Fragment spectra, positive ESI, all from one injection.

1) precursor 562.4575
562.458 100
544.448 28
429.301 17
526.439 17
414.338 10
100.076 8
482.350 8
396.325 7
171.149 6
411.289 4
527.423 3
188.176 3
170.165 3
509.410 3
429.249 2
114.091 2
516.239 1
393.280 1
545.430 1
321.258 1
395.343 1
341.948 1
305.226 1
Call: Ion C33H60N3O4+, likely [M+H]+ of C33H59N3O4; structure open. Likely class: Steroids and steroid derivatives. Elutes at 3.7 min.
Annotated peaks: 562.458 precursor; 544.448 C33H58N3O3+ (H2O lost); 527.423 C33H55N2O3+ (H2O + NH3 lost); 526.439 C33H56N3O2+ (2 H2O lost); 509.410 C33H53N2O2+ (2 H2O + NH3 lost); 414.338 C27H44NO2+; 188.176 C9H22N3O+; 171.149 C9H19N2O+; 170.165 C9H20N3+; 114.091 C6H12NO+; 100.076 C5H10NO+
Chance of each structure for C33H59N3O4 [M+H]+: 0.30 CC(=O)NCCCCNCCCNC(=O)CCC(C)C1CCC2C3CCC4CC(O)CCC4(C)C3CC(O)C12C; 0.13 CC(=O)NCCCCNCCCNC(=O)CCC(C)C1CCC2C3CC(O)C4CC(O)CCC4(C)C3CCC12C; 0.12 N-acetyl-spermidine-CDCA, CC(=O)NCCCCNCCCNC(=O)CCC(C)C1CCC2C3C(O)CC4CC(O)CCC4(C)C3CCC12C; 0.45 not listed

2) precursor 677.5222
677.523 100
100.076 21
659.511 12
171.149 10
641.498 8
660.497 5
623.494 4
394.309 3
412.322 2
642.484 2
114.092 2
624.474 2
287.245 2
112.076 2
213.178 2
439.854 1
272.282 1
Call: Best ion formula, uncertain: C38H69N4O6+. Elutes at 3.2 min.
Annotated peaks: 677.523 precursor; 660.497 C38H66N3O6+ (NH3 lost); 659.511 C38H67N4O5+ (H2O lost); 642.484 C38H64N3O5+ (H2O + NH3 lost); 624.474 C38H62N3O4+ (2 H2O + NH3 lost); 412.322 C27H42NO2+; 394.309 C24H42O4+•; 287.245 C14H31N4O2+; 171.149 C9H19N2O+; 114.092 C6H12NO+; 112.076 C6H10NO+; 100.076 C5H10NO+

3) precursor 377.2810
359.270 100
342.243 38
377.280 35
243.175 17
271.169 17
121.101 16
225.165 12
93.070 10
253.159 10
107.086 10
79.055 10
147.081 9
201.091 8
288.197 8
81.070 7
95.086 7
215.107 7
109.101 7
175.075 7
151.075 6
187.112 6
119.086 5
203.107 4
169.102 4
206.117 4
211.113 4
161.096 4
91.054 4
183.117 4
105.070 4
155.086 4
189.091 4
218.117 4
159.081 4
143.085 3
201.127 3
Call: Ion C22H37N2O3+, likely [M+H]+ of C22H36N2O3; structure open. Elutes at 3.3 min.
Annotated peaks: 377.280 precursor; 359.270 C22H35N2O2+ (H2O lost); 342.243 C22H32NO2+ (H2O + NH3 lost); 288.197 C18H26NO2+ (C4H11NO lost); 243.175 C17H23O+; 206.117 C12H16NO2+; 203.107 C13H15O2+; 201.091 C13H13O2+; 187.112 C13H15O+; 175.075 C11H11O2+; 169.102 C13H13+; 161.096 C11H13O+; 151.075 C9H11O2+; 147.081 C10H11O+; 121.101 C9H13+; 119.086 C9H11+; 109.101 C8H13+; 107.086 C8H11+; 95.086 C7H11+; 93.070 C7H9+; 91.054 C7H7+; 81.070 C6H9+; 79.055 C6H7+

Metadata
Organism or sample type: Mus musculus
Instrument: Q Exactive
Extract: 50% methanol in water
Method: LC-MS/MS positive mode, Q Exactive, C18
Material: feces
Project: Sex differences in HCC mouse fecal
Repository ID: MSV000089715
